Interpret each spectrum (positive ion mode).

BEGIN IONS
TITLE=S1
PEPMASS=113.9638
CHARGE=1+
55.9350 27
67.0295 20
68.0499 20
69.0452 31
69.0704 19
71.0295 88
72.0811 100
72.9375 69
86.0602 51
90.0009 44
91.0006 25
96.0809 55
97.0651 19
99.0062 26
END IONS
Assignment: No annotation. RT = 303 s

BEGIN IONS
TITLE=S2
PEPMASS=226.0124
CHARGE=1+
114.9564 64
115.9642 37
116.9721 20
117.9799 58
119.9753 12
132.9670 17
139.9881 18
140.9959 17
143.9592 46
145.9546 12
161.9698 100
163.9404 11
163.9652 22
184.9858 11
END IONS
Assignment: Reads as inorganic or metal-containing ion. Confidence 0.80. RT = 304 s

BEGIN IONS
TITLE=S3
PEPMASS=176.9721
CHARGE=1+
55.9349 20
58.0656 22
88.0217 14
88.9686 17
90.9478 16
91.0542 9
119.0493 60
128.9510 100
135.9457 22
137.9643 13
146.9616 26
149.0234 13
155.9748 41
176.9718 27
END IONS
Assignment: Reads as inorganic or metal-containing ion. Confidence 0.80. RT = 305 s

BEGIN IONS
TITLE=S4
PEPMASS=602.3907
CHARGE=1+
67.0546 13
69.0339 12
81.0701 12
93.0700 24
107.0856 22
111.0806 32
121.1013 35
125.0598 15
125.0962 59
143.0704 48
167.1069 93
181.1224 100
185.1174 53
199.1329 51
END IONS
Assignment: Tentatively CCC(O)CC1CCC(C(C)C(=O)OC(C)CC2CCC(C(C)C(=O)OC(C)CC3CCC(C(C)C(=O)O)O3)O2)O1 or a related isomer (C31H52O10, [M+NH4]+). Class: Carboxylic acids and derivatives. Confidence 0.51. RT = 306 s.
Fragment ions: 199.1329: C11H19O3+ | 185.1174: C10H17O3+ | 181.1224: C11H17O2+ | 167.1069: C10H15O2+ | 143.0704: C7H11O3+ | 125.0962: C8H13O+ | 125.0598: C7H9O2+ | 121.1013: C9H13+ | 111.0806: C7H11O+ | 107.0856: C8H11+ | 93.0700: C7H9+ | 81.0701: C6H9+ | 69.0339: C4H5O+ | 67.0546: C5H7+
Candidates for C31H52O10 [M+NH4]+, with the chance of each: CCC(O)CC1CCC(C(C)C(=O)OC(C)CC2CCC(C(C)C(=O)OC(C)CC3CCC(C(C)C(=O)O)O3)O2)O1, p=0.21 | something else, p=0.79

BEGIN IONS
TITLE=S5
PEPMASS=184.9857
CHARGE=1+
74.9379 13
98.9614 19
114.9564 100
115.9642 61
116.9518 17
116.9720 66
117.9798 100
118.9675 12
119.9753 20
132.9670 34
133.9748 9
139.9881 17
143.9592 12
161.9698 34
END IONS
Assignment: Reads as inorganic or metal-containing ion. Confidence 0.80. RT = 308 s

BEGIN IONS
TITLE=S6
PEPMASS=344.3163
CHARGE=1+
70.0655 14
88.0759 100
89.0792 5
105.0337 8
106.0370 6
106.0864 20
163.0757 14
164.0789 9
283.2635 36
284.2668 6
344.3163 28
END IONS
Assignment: Tentatively N,N-bis(2-hydroxyethyl)hexadecanamide, CCCCCCCCCCCCCCCC(=O)N(CCO)CCO or a related isomer (C20H41NO3, [M+H]+). Class: Fatty Acyls. Confidence 0.55. RT = 308 s.
Fragment ions: 344.3163: C20H42NO3+ (precursor) | 283.2635: C18H35O2+ | 106.0864: C4H12NO2+ | 88.0759: C4H10NO+ | 70.0655: C4H8N+
Candidates for C20H41NO3 [M+H]+, with the chance of each: N,N-bis(2-hydroxyethyl)hexadecanamide, CCCCCCCCCCCCCCCC(=O)N(CCO)CCO, p=0.55 | 2-(2-hydroxyethylamino)ethyl hexadecanoate, CCCCCCCCCCCCCCCC(=O)OCCNCCO (in silico), p=0.04 | something else, p=0.41

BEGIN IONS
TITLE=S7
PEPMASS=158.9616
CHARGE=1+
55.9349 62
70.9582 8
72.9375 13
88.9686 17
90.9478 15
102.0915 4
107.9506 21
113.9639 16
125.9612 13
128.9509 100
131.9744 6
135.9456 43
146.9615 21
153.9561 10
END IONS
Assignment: Reads as inorganic or metal-containing ion. Confidence 0.80. RT = 309 s

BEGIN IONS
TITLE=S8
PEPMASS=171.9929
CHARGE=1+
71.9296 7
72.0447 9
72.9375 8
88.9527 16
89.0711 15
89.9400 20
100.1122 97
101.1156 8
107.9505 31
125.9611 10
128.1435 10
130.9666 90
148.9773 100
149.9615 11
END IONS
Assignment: Reads as inorganic or metal-containing ion. Confidence 0.80. RT = 309 s

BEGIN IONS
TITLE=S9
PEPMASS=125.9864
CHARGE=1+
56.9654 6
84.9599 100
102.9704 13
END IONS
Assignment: Probably not a sample metabolite as such: calcium adduct ion, CaC3H4NO2+. Confidence 0.65. RT = 310 s

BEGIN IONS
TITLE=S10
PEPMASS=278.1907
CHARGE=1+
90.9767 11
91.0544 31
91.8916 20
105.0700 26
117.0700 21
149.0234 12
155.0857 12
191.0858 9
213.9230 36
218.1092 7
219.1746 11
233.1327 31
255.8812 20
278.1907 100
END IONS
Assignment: Ion formula C20H24N+; adduct and structure open. RT = 311 s

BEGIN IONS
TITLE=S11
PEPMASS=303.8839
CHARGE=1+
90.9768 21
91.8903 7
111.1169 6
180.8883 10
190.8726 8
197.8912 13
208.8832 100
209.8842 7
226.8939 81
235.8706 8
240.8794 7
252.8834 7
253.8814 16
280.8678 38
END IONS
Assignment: Reads as inorganic or metal-containing ion. Confidence 0.80. RT = 312 s

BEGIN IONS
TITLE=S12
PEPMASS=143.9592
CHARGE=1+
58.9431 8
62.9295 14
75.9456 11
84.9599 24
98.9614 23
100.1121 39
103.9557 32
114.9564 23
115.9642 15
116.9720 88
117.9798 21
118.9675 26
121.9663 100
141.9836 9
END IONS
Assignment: Reads as inorganic or metal-containing ion. Confidence 0.80. RT = 313 s

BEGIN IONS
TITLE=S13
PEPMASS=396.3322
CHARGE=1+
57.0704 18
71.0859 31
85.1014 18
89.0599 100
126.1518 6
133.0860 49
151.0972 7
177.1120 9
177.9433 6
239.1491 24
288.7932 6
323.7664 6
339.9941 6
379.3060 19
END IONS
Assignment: Tentatively 2-[2-[2-[2-(2-decoxyethoxy)ethoxy]ethoxy]ethoxy]ethanol, CCCCCCCCCCOCCOCCOCCOCCOCCO or a related isomer (C20H42O6, [M+NH4]+). Class: Organooxygen compounds. Confidence 0.50. RT = 314 s.
Fragment ions: 379.3060: C20H43O6+ | 239.1491: C10H23O6+ | 177.1120: C8H17O4+ | 151.0972: C6H15O4+ | 133.0860: C6H13O3+ | 89.0599: C4H9O2+ | 85.1014: C6H13+ | 71.0859: C5H11+ | 57.0704: C4H9+
Candidates for C20H42O6 [M+NH4]+, with the chance of each: 2-[2-[2-[2-(2-decoxyethoxy)ethoxy]ethoxy]ethoxy]ethanol, CCCCCCCCCCOCCOCCOCCOCCOCCO, p=0.50 | CCCCC(C)CCCCOCCOCCOCCOCCOCCO, p=0.06 | CCCCCCC(C)CCOCCOCCOCCOCCOCCO, p=0.05 | CC(C)CCCCCCCOCCOCCOCCOCCOCCO, p=0.04 | CCCCCC(C)CCCOCCOCCOCCOCCOCCO, p=0.04 | something else, p=0.31

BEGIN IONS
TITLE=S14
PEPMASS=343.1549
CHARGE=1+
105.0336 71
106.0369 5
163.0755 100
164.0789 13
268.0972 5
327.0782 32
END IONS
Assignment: Tentatively Di(propylene glycol) dibenzoate, CC(COCC(C)OC(=O)c1ccccc1)OC(=O)c1ccccc1 (C20H22O5, [M+H]+). Class: Benzene and substituted derivatives. Confidence 0.59. RT = 315 s.
Fragment ions: 163.0755: C10H11O2+ | 105.0336: C7H5O+
Candidates for C20H22O5 [M+H]+, with the chance of each: Di(propylene glycol) dibenzoate, CC(COCC(C)OC(=O)c1ccccc1)OC(=O)c1ccccc1, p=0.59 | 2-(2-benzoyloxypropoxy)propyl benzoate, CC(COC(=O)c1ccccc1)OCC(C)OC(=O)c1ccccc1, p=0.11 | 3-(3-benzoyloxypropoxy)propyl benzoate, O=C(OCCCOCCCOC(=O)c1ccccc1)c1ccccc1, p=0.10 | 2-(1-benzoyloxypropan-2-yloxy)propyl benzoate, CC(COC(=O)c1ccccc1)OC(C)COC(=O)c1ccccc1, p=0.09 | something else, p=0.11

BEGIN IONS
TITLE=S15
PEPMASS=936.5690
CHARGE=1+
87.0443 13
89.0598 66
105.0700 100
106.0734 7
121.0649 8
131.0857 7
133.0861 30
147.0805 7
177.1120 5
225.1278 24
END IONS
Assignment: Best ion formula, uncertain: C50H82NO15+. Confidence 0.53. RT = 322 s.
Fragment ions: 225.1278: C16H17O+ | 177.1120: C8H17O4+ | 147.0805: C10H11O+ | 133.0861: C6H13O3+ | 131.0857: C10H11+ | 121.0649: C8H9O+ | 105.0700: C8H9+ | 89.0598: C4H9O2+ | 87.0443: C4H7O2+

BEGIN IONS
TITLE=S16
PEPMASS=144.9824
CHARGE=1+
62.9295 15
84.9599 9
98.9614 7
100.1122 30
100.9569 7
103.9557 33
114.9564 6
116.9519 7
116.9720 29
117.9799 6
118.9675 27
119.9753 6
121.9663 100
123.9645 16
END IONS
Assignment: Reads as inorganic or metal-containing ion. Confidence 0.80. RT = 323 s

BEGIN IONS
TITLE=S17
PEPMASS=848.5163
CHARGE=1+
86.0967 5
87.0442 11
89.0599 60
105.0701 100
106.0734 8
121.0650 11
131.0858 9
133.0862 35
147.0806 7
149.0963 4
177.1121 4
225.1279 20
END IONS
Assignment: Likely formula C46H70O13 ([M+NH4]+, ion C46H74NO13+). Confidence 0.71. RT = 324 s.
Fragment ions: 225.1279: C16H17O+ | 149.0963: C10H13O+ | 147.0806: C10H11O+ | 131.0858: C10H11+ | 121.0650: C8H9O+ | 105.0701: C8H9+ | 87.0442: C4H7O2+
Candidates for C46H70O13 [M+NH4]+, with the chance of each: CC(OCCOCCOCCOCCOCCOCCOCCOCCOCCOCCOCCOCCOc1ccc(C(C)c2ccccc2)cc1)c1ccccc1 (in silico), p=0.11 | something else, p=0.89

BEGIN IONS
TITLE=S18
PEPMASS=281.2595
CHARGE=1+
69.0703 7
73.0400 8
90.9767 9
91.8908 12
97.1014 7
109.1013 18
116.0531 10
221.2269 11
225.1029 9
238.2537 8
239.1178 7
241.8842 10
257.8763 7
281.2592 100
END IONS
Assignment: Precursor loses HNCO to 238.2537. By mass alone: 109.1013 C8H13+, 97.1014 C7H13+, 73.0400 C2H5N2O+, 69.0703 C5H9+. RT = 327 s

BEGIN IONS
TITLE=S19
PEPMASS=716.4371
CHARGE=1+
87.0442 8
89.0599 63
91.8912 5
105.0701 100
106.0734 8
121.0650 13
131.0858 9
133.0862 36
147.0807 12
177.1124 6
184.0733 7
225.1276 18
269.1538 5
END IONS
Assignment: Best ion formula, uncertain: C40H62NO10+. Confidence 0.57. RT = 327 s.
Fragment ions: 269.1538: C18H21O2+ | 225.1276: C16H17O+ | 147.0807: C10H11O+ | 131.0858: C10H11+ | 121.0650: C8H9O+ | 105.0701: C8H9+ | 87.0442: C4H7O2+

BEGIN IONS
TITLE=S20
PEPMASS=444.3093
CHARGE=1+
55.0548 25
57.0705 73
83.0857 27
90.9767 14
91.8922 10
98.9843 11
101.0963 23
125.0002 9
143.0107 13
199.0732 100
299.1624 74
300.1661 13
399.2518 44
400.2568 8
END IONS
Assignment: Likely formula C20H43O7P ([M+NH4]+, ion C20H47NO7P+). Confidence 0.86. RT = 327 s.
Fragment ions: 399.2518: C18H40O7P+ | 299.1624: C12H28O6P+ | 199.0732: C6H16O5P+ | 143.0107: C2H8O5P+ | 125.0002: C2H6O4P+ | 101.0963: C6H13O+ | 98.9843: H4O4P+ | 83.0857: C6H11+ | 57.0705: C4H9+ | 55.0548: C4H7+

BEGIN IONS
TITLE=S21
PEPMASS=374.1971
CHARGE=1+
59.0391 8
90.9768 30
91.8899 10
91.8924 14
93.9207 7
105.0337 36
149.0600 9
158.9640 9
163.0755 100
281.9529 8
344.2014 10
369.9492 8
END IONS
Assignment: Likely formula C21H24O5 ([M+NH4]+, ion C21H28NO5+). Class: Benzene and substituted derivatives. A better scan would help confirm this. Confidence 0.83. RT = 329 s.
Fragment ions: 163.0755: C10H11O2+ | 149.0600: C9H9O2+ | 105.0337: C7H5O+
Candidates for C21H24O5 [M+NH4]+, with the chance of each: CC(COC(C)C(C)OC(=O)c1ccccc1)OC(=O)c1ccccc1 (in silico), p=0.13 | something else, p=0.87

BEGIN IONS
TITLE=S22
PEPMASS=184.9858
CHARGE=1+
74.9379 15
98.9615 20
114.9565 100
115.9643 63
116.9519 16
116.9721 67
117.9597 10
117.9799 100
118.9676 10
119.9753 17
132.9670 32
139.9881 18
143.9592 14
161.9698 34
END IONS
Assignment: Reads as inorganic or metal-containing ion. Confidence 0.80. RT = 329 s

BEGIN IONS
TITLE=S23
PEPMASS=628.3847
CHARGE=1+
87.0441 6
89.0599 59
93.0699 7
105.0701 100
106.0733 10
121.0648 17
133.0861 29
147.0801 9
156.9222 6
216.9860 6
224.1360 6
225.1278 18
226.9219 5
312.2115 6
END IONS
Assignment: By mass alone: 133.0861 C6H13O3+, 121.0648 C8H9O+, 105.0701 C8H9+, 93.0699 C7H9+, 89.0599 C4H9O2+, 87.0441 C4H7O2+. RT = 329 s

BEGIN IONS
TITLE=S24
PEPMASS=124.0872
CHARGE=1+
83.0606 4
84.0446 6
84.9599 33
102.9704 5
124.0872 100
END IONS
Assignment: Best ion formula, uncertain: C6H10N3+. The call may need more than this one scan. RT = 330 s

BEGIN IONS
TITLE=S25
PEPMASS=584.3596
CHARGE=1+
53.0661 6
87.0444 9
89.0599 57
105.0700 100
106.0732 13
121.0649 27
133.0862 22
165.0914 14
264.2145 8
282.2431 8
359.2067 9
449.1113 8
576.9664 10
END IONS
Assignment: Ranked ion formulas (unconfirmed): C34H50NO7+, score 0.68. Under C34H50NO7+: fragment formulas: 359.2067 C18H31O7+, 282.2431 C17H32NO2+, 165.0914 C10H13O2+, 121.0649 C8H9O+, 105.0700 C8H9+, 87.0444 C4H7O2+. RT = 331 s

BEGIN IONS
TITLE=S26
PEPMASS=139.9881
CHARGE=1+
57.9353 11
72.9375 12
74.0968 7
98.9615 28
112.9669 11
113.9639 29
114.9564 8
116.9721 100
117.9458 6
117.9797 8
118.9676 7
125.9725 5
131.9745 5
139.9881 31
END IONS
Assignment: Reads as inorganic or metal-containing ion. Confidence 0.80. RT = 331 s

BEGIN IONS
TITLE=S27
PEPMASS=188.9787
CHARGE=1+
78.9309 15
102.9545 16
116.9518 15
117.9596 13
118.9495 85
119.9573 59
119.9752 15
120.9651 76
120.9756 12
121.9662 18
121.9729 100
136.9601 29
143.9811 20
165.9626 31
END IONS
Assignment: Reads as inorganic or metal-containing ion. Confidence 0.80. RT = 333 s

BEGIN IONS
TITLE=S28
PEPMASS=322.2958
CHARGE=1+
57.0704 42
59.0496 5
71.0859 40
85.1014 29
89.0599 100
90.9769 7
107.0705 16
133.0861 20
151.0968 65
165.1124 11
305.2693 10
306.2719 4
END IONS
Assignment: Likely 2-[2-(2-undecoxyethoxy)ethoxy]ethanol, CCCCCCCCCCCOCCOCCOCCO or a close isomer (C17H36O4, [M+NH4]+). Class: Organooxygen compounds. Confidence 0.71. RT = 334 s.
Fragment ions: 305.2693: C17H37O4+ | 165.1124: C7H17O4+ | 151.0968: C6H15O4+ | 107.0705: C4H11O3+ | 85.1014: C6H13+ | 71.0859: C5H11+ | 59.0496: C3H7O+ | 57.0704: C4H9+
Candidates for C17H36O4 [M+NH4]+, with the chance of each: 2-[2-(2-undecoxyethoxy)ethoxy]ethanol, CCCCCCCCCCCOCCOCCOCCO, p=0.71 | something else, p=0.29

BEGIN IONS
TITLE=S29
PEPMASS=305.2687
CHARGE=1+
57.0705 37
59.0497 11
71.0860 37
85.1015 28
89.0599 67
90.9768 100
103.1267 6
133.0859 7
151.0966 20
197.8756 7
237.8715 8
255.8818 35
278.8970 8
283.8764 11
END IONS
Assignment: Ion formula C17H37O4+; adduct and structure open. This ion alone may not settle the call. Confidence 0.93. RT = 335 s.
Fragment ions: 151.0966: C6H15O4+ | 85.1015: C6H13+ | 71.0860: C5H11+ | 59.0497: C3H7O+ | 57.0705: C4H9+

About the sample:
MS platform: Q Exactive
Preparation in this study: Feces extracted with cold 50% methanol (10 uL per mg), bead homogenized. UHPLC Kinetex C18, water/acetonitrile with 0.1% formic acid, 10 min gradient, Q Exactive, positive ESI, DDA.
Sample: method: C18 positive mode DDA Q Exactive; run type: pooled QC
Project: Maternal Infant Mouse Antibiotics
MassIVE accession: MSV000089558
